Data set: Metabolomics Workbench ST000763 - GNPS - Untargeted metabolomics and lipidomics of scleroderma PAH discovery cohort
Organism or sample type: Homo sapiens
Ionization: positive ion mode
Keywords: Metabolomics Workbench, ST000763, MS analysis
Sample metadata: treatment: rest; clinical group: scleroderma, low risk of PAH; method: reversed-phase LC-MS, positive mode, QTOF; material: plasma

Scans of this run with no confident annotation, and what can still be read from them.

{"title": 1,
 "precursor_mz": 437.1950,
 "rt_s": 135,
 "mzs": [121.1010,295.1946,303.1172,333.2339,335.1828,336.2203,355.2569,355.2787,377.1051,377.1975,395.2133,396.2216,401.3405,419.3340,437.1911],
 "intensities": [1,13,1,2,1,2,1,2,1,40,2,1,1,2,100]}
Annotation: Ranked ion formulas (unconfirmed): C18H33N2O8S+, score 0.10.

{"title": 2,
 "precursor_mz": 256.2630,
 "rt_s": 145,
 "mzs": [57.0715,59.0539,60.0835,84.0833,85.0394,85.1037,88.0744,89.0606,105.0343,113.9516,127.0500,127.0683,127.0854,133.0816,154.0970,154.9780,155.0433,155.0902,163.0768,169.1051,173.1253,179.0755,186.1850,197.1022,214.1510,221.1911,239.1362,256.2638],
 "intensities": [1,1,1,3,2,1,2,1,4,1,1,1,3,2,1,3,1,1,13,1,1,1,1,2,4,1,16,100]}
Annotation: Best ion formula, uncertain: C16H34NO+.

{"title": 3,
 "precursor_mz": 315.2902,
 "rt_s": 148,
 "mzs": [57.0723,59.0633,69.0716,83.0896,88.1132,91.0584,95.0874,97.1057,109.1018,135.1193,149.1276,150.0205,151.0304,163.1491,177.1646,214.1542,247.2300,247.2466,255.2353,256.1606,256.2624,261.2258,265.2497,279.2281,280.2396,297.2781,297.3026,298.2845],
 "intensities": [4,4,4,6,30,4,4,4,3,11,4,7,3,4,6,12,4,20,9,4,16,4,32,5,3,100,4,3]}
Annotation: Best ion formula, uncertain: C19H39O3+. This ion alone may not settle the call.

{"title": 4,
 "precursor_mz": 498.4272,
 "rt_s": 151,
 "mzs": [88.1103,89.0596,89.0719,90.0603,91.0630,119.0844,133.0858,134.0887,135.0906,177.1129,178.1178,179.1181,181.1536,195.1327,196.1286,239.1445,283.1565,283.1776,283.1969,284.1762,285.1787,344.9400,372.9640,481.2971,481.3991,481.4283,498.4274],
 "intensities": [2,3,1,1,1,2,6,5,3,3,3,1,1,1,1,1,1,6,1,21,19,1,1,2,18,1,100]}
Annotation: Best ion formula, uncertain: C26H58NO7+. The selected precursor is its M+2 isotope peak.

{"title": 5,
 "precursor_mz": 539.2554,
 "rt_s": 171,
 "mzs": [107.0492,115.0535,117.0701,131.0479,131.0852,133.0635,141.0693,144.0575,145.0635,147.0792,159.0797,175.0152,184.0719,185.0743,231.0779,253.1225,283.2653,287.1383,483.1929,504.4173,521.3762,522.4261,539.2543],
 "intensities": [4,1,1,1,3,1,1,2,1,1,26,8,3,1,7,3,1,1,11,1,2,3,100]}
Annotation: Mass differences fit C4H8 to 483.1929. By mass alone: 141.0693 C11H9+, 131.0852 C10H11+.

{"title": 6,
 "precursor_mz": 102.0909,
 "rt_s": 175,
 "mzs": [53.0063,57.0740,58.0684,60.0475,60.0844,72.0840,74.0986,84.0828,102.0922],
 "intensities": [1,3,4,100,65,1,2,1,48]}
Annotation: Best ion formula, uncertain: C5H12NO+.

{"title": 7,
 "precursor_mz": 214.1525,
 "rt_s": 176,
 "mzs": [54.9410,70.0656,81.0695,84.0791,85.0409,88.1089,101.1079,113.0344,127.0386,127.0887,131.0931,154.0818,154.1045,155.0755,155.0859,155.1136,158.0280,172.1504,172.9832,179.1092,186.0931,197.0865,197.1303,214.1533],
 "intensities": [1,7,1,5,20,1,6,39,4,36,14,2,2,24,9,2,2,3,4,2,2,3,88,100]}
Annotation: By mass alone: 101.1079 C5H13N2+.

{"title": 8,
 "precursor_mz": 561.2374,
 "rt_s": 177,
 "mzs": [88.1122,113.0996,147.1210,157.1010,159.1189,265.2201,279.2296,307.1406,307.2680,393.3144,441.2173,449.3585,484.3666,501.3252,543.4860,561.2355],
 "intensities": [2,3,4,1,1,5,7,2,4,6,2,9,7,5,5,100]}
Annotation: By mass alone: 157.1010 C12H13+, 88.1122 C5H14N+.

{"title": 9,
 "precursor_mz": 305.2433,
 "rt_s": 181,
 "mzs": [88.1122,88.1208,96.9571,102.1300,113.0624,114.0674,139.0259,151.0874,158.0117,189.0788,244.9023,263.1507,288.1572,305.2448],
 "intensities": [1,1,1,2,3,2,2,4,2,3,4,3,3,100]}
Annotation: Best ion formula, uncertain: C18H34NaO2+. This ion alone may not settle the call.

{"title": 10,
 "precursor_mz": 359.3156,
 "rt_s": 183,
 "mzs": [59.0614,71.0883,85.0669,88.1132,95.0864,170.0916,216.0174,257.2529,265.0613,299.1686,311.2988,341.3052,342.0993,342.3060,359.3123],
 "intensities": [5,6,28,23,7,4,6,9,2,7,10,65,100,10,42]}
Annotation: Ion formula C21H43O4+; adduct and structure open.

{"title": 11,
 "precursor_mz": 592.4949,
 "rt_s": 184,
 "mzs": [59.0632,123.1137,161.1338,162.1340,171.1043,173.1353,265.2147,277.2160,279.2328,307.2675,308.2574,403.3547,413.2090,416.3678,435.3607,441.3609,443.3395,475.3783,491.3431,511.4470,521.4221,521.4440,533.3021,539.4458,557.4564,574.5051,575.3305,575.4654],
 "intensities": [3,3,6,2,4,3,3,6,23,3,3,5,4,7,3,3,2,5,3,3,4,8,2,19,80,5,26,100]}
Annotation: Ion C36H66NO5+, likely [M+NH4]+ of C36H62O5; structure open. Estimated probability 0.89.
Peaks:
277.2160: C18H29O2+
279.2328: C18H31O2+
475.3783: C30H51O4+
539.4458: C36H59O3+
557.4564: C36H61O4+
575.4654: C36H63O5+

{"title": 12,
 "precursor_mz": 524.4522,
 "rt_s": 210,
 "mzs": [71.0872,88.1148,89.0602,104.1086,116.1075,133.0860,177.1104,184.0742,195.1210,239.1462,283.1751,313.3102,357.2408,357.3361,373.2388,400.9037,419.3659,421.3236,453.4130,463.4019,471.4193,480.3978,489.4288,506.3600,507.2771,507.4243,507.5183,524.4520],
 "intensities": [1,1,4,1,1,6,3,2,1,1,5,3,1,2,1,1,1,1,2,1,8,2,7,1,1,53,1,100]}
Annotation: [M+NH4]+ of C28H58O7; a weak lead is CCCCCCCCCCCCCCCCOCCOCCOCCOCCOCCOCCO or something close to it. Estimated probability 0.59.
Peaks:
283.1751: C12H27O7+
507.4243: C28H59O7+
524.4520: C28H62NO7+ (precursor)
Candidates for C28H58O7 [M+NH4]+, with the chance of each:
CCCCCCCCCCCCCCCCOCCOCCOCCOCCOCCOCCO (0.59)
none of these (0.41)

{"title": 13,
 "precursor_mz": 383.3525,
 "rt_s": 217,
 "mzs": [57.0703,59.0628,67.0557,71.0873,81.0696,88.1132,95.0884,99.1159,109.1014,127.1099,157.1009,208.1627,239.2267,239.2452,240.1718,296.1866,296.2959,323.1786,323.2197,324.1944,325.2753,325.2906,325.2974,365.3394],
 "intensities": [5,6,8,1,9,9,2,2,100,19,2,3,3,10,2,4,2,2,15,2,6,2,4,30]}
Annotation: Ranked ion formulas (unconfirmed): C24H47O3+, score 0.92. Top candidate: [M+H]+ of C24H46O3. If C24H47O3+: peaks explained: 365.3394 C24H45O2+, 325.2753 C20H37O3+, 109.1014 C8H13+, 81.0696 C6H9+, 57.0703 C4H9+.

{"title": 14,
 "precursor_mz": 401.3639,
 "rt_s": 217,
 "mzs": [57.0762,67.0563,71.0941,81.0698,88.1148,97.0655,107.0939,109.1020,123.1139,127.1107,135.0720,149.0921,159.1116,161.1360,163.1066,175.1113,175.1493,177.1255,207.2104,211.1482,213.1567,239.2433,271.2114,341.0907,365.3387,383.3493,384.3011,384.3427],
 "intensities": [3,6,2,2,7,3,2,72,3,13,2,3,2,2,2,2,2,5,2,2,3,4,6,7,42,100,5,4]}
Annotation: Best ion formula, uncertain: C24H49O4+. This ion alone may not settle the call.

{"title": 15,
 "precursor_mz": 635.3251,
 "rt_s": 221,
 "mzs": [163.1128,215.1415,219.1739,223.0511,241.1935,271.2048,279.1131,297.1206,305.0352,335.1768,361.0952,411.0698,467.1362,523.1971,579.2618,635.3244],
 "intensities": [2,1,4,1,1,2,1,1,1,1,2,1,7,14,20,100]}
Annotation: Mass differences fit C4H8 to 579.2618. By mass alone: 163.1128 C11H15O+.

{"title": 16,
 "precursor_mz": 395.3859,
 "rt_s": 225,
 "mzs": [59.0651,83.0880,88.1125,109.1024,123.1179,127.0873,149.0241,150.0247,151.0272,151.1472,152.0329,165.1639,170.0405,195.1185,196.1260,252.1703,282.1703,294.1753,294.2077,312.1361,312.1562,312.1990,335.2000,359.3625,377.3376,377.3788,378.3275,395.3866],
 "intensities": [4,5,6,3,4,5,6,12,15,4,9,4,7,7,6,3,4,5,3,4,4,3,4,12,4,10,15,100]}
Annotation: Best ion formula, uncertain: C26H51O2+. This scan alone may not settle the call.

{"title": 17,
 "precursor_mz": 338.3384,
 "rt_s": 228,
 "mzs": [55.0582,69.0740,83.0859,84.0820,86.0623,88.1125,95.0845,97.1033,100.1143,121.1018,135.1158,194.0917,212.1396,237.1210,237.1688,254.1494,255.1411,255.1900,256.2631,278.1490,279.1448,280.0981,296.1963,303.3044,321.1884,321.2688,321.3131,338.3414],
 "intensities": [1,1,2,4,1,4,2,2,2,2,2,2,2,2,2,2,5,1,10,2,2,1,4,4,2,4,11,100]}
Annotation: Mass differences fit NH3 to 321.3131. By mass alone: 121.1018 C9H13+, 88.1125 C5H14N+, 83.0859 C6H11+.

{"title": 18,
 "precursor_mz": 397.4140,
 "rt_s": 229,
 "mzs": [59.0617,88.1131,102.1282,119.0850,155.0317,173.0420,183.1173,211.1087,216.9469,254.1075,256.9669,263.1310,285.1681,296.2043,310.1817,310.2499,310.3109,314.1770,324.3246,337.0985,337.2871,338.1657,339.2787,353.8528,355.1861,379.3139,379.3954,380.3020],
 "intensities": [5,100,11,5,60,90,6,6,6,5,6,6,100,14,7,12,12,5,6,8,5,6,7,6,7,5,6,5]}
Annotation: Best ion formula, uncertain: C25H53N2O+. This scan alone may not settle the call.

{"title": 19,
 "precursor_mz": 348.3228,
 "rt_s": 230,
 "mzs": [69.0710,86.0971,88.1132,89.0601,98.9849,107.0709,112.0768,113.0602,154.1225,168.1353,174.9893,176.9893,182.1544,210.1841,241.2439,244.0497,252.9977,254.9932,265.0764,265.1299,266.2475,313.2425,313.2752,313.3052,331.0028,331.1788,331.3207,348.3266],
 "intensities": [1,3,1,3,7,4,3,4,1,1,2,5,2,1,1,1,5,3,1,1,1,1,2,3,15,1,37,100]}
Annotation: By mass alone: 113.0602 C6H9O2+, 107.0709 C4H11O3+, 89.0601 C4H9O2+, 86.0971 C5H12N+.
